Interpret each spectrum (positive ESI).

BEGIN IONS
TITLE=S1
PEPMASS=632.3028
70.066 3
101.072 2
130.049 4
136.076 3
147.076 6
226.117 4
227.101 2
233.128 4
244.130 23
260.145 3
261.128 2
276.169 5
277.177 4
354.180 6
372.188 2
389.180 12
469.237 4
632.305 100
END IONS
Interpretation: Tentatively Gliadins, NC(=O)CCC(NC(=O)C1CCCN1C(=O)C(CCC(N)=O)NC(=O)C1CCCN1C(=O)C(N)Cc1ccc(O)cc1)C(=O)O or a related isomer (C29H41N7O9, [M+H]+). Confidence 0.51. Retention 124 s.
Ranked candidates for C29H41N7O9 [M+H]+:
0.35 Gliadins, NC(=O)CCC(NC(=O)C1CCCN1C(=O)C(CCC(N)=O)NC(=O)C1CCCN1C(=O)C(N)Cc1ccc(O)cc1)C(=O)O
0.65 something else
Assigned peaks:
70.066 C4H8N+
101.072 C4H9N2O+
130.049 C5H8NO3+
136.076 C8H10NO+
147.076 C5H11N2O3+
233.128 C13H17N2O2+
260.145 C19H18N+
261.128 C19H17O+
372.188 C15H26N5O6+
632.305 C29H42N7O9+ precursor

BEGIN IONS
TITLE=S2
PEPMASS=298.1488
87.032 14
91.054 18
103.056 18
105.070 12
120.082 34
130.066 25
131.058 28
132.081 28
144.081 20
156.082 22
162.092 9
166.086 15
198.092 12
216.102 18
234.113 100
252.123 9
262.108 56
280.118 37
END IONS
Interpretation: Small ions: 132.081 C9H10N+, 120.082 C8H10N+, 105.070 C8H9+, 91.054 C7H7+. Commonly read as 120.082 (phenylalanine immonium), 91.054 (benzyl or tropylium), though other structures fit. Retention 125 s.

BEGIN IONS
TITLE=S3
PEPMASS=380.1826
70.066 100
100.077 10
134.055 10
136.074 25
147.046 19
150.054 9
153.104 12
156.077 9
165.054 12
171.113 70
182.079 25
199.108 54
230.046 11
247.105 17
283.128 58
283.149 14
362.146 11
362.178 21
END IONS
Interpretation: Small ions: 70.066 C4H8N+. Commonly read as 70.066 (proline immonium), though other structures fit. Retention 125 s.

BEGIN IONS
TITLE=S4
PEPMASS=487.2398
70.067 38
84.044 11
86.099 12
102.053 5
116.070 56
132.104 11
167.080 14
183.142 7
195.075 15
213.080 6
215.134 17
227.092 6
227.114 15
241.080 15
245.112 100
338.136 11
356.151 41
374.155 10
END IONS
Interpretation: Small ions: 116.070 C5H10NO2+, 84.044 C4H6NO+. Retention 125 s.

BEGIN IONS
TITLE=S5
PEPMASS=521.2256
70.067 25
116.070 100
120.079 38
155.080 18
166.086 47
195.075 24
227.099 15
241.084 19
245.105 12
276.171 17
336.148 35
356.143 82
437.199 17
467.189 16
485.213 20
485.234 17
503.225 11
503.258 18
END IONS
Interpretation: Small ions: 116.070 C5H10NO2+. Retention 125 s.

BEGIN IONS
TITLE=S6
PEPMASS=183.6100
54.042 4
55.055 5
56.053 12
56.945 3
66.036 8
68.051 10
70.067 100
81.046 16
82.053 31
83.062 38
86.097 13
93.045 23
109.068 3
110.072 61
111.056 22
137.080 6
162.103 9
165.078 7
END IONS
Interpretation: Unknown. Retention 127 s.

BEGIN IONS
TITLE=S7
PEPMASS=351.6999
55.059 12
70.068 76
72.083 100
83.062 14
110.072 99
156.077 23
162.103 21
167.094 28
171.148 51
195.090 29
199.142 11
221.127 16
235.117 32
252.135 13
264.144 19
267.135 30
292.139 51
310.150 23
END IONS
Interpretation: No confident match or formula. Retention 128 s.

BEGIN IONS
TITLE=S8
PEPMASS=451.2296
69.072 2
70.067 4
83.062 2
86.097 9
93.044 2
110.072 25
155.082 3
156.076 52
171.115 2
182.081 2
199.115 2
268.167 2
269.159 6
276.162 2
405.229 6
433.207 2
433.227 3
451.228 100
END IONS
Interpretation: Tentative composition C20H31N6O6+. Class: Polypeptides. Confidence 0.83. Retention 129 s.
Assigned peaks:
86.097 C5H12N+
110.072 C5H8N3+
155.082 C7H11N2O2+
156.076 C6H10N3O2+
269.159 C12H21N4O3+
451.228 C20H31N6O6+ precursor

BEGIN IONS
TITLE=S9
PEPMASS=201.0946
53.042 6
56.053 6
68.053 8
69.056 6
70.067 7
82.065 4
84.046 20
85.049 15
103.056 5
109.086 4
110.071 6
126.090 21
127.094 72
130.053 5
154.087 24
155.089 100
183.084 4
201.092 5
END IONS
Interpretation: Composition C9H14NO4+; not identified further. The selected precursor is its M+1 isotope peak. Retention 129 s.

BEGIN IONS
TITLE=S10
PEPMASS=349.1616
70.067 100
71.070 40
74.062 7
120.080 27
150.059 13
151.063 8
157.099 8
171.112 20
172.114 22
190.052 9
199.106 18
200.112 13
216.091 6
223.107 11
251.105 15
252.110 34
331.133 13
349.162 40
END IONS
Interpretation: Composition C14H26N3O5S+; not identified further. The selected precursor is its M+1 isotope peak. Retention 131 s.

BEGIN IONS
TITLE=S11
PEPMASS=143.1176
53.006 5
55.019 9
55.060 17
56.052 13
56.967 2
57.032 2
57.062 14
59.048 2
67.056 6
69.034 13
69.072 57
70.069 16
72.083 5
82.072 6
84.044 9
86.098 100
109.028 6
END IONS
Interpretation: Tentative composition C7H15N2O+. Some main peaks are unassigned, so the spectrum may be mixed. Retention 131 s.

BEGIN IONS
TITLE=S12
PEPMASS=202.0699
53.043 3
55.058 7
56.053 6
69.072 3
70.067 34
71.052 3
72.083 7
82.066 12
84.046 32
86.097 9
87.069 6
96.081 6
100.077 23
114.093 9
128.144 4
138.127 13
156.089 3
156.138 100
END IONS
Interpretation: Small ions: 100.077 C5H10NO+, 96.081 C6H10N+. Retention 132 s.

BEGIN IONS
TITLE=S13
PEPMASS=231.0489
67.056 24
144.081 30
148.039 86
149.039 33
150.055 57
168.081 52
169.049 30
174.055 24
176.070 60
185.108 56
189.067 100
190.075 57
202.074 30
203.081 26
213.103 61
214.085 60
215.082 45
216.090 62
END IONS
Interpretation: Unassigned. Retention 133 s.

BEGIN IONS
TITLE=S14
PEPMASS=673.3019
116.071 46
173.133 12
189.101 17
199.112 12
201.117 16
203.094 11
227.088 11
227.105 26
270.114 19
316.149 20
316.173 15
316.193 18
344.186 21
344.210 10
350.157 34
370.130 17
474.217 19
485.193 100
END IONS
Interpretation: Small ions: 173.133 C13H17+, 116.071 C5H10NO2+. Retention 133 s.

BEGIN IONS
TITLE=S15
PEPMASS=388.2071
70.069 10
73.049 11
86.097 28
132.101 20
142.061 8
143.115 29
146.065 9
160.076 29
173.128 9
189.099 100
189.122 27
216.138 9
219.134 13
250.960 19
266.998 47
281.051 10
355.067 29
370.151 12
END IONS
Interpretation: Ion C17H30N3O7+, likely [M+H]+ of C17H29N3O7; structure open. This scan alone may not settle the call. Confidence 0.90. Retention 134 s.
Assigned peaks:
86.097 C5H12N+
132.101 C6H14NO2+
142.061 C5H8N3O2+
160.076 C10H10NO+
173.128 C8H17N2O2+
189.122 C8H17N2O3+
216.138 C14H18NO+
219.134 C9H19N2O4+

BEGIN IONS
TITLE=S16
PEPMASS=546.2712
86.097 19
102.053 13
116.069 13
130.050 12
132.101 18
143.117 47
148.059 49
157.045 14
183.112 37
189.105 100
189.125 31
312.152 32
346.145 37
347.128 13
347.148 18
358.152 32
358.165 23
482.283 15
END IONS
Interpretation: Small ions: 130.050 C5H8NO3+, 86.097 C5H12N+. Commonly read as 86.097 (leucine or isoleucine immonium), though other structures fit. Retention 134 s.

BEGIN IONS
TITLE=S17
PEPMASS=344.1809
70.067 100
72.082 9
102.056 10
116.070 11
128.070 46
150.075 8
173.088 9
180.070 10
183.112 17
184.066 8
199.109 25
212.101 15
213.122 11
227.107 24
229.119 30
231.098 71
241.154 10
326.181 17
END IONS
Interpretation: Tentative composition C15H26N3O6+. This scan alone may not settle the call. Confidence 0.90. Retention 135 s.
Assigned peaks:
72.082 C4H10N+
102.056 C4H8NO2+
116.070 C5H10NO2+
128.070 C6H10NO2+
150.075 C5H12NO4+
183.112 C9H15N2O2+
199.109 C12H13N3+•
213.122 C10H17N2O3+
227.107 C13H13N3O+•
229.119 C10H17N2O4+
231.098 C9H15N2O5+
241.154 C12H21N2O3+

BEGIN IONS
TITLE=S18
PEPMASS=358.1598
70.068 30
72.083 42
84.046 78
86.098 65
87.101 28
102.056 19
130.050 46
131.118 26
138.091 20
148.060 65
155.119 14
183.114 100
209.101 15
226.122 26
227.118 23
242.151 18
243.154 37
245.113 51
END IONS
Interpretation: Ion C15H24N3O7+, likely [M+H]+ of C15H23N3O7; structure open. Confidence 0.82. Retention 135 s.
Assigned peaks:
102.056 C4H8NO2+
130.050 C5H8NO3+
131.118 C6H15N2O+
138.091 C8H12NO+
148.060 C5H10NO4+
155.119 C8H15N2O+
183.114 C9H15N2O2+
227.118 C14H15N2O+
242.151 C11H20N3O3+
245.113 C10H17N2O5+

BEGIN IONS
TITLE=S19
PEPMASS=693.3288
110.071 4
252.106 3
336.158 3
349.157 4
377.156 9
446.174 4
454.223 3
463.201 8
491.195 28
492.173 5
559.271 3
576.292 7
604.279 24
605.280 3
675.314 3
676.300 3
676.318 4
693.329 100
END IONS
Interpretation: Candidate ion formulas, none certain: C40H45N4O7+, score 0.34. Retention 135 s.

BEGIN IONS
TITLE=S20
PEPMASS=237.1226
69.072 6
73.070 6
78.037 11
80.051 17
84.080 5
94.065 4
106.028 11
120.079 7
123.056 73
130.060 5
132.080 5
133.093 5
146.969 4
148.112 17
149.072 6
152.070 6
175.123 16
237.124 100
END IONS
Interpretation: Ion C12H17N2O3+, likely [M]+ of C12H17N2O3; structure open. Confidence 0.74. Retention 136 s.
Ranked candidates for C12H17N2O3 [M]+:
0.17 NC(=O)c1ccc[n+](CCCCCC(=O)O)c1 (in silico)
0.83 something else
Assigned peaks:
84.080 C5H10N+
94.065 C6H8N+
106.028 C6H4NO+
123.056 C6H7N2O+
132.080 C9H10N+
148.112 C10H14N+ (loss of C2H3NO3)
152.070 C8H10NO2+ (loss of C4H7NO)
175.123 C11H15N2+ (loss of CH2O3)
237.124 C12H17N2O3+ precursor

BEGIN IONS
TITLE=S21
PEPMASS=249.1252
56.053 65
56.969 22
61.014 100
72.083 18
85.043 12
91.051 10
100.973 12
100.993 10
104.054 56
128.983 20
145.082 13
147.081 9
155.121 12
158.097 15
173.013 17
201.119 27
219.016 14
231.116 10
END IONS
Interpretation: Tentative composition C10H21N2O3S+. This spectrum alone may not be enough to confirm it. Some main peaks are unassigned, so the spectrum may be mixed. Retention 136 s.

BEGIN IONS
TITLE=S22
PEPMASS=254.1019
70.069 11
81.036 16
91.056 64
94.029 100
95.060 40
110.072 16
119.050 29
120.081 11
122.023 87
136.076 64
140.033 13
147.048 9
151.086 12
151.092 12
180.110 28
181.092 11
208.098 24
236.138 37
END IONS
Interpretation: Ion C12H16NO5+, likely [M+H]+ of C12H15NO5; structure open. Confidence 0.78. Retention 136 s.
Ranked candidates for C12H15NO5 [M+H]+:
0.13 COCC(=O)NC(Cc1ccc(O)cc1)C(=O)O
0.08 N-Lactoyl-tyrosine (N-Lac-Tyr), CC(O)C(=O)NC(Cc1ccc(O)cc1)C(=O)O
0.79 something else
Assigned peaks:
94.029 C5H4NO+
119.050 C8H7O+
120.081 C8H10N+
122.023 C6H4NO2+
136.076 C8H10NO+
208.098 C11H14NO3+ (loss of CH2O2)

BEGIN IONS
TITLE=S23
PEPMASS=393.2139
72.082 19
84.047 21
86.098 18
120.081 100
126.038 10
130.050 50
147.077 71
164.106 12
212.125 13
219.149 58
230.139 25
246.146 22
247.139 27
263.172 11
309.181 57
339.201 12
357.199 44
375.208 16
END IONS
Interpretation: Ion C19H29N4O5+, likely [M+H]+ of C19H28N4O5; structure open. Confidence 0.80. Retention 137 s.
Ranked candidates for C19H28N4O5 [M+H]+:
0.32 Phe-Val-Gln, CC(C)C(NC(=O)C(N)Cc1ccccc1)C(=O)NC(CCC(N)=O)C(=O)O
0.14 Val-Phe-Gln, CC(C)C(N)C(=O)NC(Cc1ccccc1)C(=O)NC(CCC(N)=O)C(=O)O
0.54 something else
Assigned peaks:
86.098 C5H12N+
120.081 C8H10N+
130.050 C5H8NO3+
147.077 C5H11N2O3+
212.125 C6H18N3O5+
219.149 C13H19N2O+
230.139 C11H20NO4+
246.146 C10H20N3O4+
247.139 C9H19N4O4+
263.172 C10H23N4O4+
309.181 C16H25N2O4+ (loss of C3H4N2O)
339.201 C16H27N4O4+ (loss of C3H2O)

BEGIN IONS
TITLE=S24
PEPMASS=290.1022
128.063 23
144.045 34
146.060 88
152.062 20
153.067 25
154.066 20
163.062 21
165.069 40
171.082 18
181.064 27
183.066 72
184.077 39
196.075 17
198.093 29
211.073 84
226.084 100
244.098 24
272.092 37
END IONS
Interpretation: Mass differences fit H2O to 272.092, CH2O2 to 244.098, C6H10O4 to 144.045. Retention 138 s.

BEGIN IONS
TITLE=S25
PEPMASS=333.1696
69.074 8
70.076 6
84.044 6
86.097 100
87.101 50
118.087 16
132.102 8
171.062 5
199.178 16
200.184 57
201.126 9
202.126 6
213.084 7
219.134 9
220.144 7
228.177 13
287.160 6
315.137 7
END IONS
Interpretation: Small ions: 118.087 C5H12NO2+, 86.097 C5H12N+, 84.044 C4H6NO+. Commonly read as 86.097 (leucine or isoleucine immonium), though other structures fit. Retention 139 s.

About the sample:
Source given for the study: vinegar
Acquired on: Agilent 5977B,  TripleTOF5600
This injection: material: commercial vinegar
Dataset: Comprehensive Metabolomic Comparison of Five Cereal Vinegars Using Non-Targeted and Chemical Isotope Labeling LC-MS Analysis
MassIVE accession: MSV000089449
